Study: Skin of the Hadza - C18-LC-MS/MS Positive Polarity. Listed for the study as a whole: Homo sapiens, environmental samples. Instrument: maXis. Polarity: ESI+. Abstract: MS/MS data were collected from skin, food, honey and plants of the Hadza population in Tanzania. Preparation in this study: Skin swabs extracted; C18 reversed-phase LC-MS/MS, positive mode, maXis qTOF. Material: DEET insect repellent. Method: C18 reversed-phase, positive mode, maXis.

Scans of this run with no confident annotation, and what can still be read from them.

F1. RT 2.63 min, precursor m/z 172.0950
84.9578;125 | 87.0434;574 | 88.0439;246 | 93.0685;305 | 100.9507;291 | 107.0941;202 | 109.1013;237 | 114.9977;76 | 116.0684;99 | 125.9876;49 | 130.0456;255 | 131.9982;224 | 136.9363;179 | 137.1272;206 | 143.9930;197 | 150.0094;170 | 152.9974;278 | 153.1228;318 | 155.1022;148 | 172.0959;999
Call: Fragments with one fitting formula: 87.0434 C4H7O2+.

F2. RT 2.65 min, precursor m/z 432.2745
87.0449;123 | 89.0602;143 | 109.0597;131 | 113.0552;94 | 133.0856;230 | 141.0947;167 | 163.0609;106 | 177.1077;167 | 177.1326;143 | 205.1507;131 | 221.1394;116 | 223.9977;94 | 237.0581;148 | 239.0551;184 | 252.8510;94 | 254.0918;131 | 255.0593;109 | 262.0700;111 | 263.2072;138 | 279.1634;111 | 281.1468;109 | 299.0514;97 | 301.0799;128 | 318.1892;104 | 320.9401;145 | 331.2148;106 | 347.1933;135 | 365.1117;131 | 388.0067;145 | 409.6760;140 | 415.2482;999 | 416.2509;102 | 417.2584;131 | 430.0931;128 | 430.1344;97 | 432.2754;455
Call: Losses from the precursor: NH3 to 415.2482. Fragments with one fitting formula: 89.0602 C4H9O2+, 87.0449 C4H7O2+.

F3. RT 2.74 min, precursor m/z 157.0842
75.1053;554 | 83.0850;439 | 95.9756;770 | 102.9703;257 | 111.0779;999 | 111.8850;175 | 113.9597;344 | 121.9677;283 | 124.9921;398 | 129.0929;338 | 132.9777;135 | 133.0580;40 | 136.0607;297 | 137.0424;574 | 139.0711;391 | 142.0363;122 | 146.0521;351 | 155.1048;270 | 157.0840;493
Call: Losses from the precursor: CH2O2 to 111.0779. Fragments with one fitting formula: 83.0850 C6H11+.

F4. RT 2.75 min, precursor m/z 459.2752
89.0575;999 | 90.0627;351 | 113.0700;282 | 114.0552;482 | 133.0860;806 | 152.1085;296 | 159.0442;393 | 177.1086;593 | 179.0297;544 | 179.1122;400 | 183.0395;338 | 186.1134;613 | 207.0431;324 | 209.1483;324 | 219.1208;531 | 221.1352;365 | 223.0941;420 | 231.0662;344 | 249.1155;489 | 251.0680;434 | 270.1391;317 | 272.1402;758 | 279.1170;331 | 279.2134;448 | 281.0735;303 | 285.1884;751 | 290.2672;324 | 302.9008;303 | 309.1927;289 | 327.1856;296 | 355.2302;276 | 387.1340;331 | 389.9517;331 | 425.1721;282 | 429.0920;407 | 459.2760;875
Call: Losses from the precursor: C6H12O6 to 279.2134. Fragments with one fitting formula: 152.1085 C9H14NO+, 114.0552 C5H8NO2+.

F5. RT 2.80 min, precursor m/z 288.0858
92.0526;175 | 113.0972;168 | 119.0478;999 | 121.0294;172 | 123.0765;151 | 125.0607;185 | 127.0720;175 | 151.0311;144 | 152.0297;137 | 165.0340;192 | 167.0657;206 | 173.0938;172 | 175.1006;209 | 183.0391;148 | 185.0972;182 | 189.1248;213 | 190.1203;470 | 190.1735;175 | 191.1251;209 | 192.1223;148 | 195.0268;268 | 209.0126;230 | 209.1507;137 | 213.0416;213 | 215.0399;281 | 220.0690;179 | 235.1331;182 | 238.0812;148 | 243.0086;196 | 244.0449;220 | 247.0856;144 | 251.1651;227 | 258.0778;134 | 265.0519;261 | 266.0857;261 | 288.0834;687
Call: Fragments with one fitting formula: 113.0972 C7H13O+.

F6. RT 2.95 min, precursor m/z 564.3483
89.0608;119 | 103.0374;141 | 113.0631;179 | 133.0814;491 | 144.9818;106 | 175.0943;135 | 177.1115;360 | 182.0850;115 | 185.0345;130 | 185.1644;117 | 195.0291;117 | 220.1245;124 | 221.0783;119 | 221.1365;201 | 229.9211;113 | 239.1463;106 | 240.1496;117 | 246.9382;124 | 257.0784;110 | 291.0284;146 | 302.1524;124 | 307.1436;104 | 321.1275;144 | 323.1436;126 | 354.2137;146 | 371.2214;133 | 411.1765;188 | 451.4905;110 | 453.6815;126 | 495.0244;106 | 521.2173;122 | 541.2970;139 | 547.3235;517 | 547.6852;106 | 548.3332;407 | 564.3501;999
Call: Losses from the precursor: NH3 to 547.3235. Fragments with one fitting formula: 89.0608 C4H9O2+.

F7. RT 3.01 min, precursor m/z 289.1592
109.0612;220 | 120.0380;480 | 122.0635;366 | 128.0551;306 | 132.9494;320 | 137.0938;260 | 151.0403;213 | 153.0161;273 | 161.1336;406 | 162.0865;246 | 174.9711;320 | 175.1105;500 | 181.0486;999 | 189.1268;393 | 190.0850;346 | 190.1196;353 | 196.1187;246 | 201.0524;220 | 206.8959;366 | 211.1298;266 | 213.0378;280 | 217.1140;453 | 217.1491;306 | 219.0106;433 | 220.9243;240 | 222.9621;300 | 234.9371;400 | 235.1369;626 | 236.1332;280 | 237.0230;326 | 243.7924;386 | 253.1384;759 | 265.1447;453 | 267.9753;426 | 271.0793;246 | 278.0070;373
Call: Losses from the precursor: 2 H2O to 253.1384. Fragments with one fitting formula: 161.1336 C12H17+.

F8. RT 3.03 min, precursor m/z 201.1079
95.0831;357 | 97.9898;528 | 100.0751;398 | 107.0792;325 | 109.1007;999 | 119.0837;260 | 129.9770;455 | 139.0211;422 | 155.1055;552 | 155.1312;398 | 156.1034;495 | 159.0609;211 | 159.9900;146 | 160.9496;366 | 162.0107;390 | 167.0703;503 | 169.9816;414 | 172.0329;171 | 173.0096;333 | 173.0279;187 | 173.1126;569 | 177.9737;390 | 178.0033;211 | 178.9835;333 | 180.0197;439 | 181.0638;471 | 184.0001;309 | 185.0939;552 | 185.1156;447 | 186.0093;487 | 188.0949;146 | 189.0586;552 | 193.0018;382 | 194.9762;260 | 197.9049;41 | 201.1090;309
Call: Losses from the precursor: CO to 173.1126, C3H6 to 159.0609.

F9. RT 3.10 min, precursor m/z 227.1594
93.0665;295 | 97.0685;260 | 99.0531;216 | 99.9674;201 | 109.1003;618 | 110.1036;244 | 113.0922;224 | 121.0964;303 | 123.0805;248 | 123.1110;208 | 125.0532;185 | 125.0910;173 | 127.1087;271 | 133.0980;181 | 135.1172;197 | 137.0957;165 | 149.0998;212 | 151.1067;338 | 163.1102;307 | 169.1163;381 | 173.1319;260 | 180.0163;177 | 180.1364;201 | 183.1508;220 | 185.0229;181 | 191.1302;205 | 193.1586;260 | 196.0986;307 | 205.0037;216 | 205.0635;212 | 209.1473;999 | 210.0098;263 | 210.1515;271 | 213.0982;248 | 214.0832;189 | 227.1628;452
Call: Fragments with one fitting formula: 135.1172 C10H15+, 121.0964 C4H13N2O2+.

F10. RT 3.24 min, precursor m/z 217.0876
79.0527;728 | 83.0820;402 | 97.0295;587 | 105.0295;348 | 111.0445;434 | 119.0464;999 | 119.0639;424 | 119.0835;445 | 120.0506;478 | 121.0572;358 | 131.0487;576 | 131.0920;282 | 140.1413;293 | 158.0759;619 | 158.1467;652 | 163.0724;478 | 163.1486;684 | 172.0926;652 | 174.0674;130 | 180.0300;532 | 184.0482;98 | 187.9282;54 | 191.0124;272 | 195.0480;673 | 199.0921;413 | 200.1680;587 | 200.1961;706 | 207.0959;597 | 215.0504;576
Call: Fragments with one fitting formula: 97.0295 C5H5O2+.

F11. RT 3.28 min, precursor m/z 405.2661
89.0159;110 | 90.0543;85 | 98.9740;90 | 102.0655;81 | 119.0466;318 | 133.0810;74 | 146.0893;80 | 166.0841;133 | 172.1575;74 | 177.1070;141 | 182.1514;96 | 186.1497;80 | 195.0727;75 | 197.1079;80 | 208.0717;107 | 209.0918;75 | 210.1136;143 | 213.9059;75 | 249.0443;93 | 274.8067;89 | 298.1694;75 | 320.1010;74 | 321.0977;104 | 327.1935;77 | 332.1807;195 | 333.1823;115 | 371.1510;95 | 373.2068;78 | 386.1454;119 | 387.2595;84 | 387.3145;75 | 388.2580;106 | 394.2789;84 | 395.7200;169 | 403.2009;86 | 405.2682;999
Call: Fragments with one fitting formula: 102.0655 C3H8N3O+, 90.0543 C3H8NO2+.

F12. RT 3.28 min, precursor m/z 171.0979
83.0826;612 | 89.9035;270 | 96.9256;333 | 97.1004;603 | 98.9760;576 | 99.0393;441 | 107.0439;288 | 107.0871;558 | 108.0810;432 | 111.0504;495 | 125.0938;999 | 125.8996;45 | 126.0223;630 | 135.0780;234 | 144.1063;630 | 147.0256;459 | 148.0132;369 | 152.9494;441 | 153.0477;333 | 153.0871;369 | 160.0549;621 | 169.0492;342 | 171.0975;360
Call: Losses from the precursor: H2O to 153.0871. Fragments with one fitting formula: 107.0871 C8H11+.

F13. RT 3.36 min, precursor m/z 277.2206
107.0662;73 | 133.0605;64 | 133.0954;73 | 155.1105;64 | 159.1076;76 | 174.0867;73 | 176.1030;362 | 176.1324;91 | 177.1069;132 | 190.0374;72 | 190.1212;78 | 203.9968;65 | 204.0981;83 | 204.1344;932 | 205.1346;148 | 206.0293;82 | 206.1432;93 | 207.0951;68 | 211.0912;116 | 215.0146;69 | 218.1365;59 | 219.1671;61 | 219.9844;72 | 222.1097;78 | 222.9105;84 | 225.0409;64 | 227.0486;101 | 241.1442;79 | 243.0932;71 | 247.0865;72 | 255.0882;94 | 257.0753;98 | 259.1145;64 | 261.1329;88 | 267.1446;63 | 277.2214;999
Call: Not annotated.

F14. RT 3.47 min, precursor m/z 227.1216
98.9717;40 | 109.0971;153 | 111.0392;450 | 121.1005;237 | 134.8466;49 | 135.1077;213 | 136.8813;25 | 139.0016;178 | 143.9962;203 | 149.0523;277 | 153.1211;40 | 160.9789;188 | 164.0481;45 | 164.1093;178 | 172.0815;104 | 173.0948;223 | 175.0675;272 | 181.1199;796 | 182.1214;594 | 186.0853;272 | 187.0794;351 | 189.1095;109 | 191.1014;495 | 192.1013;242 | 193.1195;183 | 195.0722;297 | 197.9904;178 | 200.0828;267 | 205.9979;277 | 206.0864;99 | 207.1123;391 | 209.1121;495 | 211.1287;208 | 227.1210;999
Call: Losses from the precursor: H2O to 209.1121, 2 H2O to 191.1014.

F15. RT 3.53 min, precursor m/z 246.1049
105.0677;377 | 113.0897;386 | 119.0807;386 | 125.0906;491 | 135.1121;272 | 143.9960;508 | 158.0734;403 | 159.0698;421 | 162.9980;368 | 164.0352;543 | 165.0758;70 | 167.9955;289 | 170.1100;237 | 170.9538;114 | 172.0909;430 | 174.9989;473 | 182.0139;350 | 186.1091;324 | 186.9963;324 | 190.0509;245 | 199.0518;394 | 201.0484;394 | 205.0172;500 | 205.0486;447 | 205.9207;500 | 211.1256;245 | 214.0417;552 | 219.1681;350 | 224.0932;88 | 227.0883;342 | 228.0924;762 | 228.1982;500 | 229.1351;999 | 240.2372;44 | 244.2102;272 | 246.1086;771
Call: Losses from the precursor: C2H7N to 201.0484. Fragments with one fitting formula: 135.1121 C5H15N2O2+, 119.0807 C4H11N2O2+.
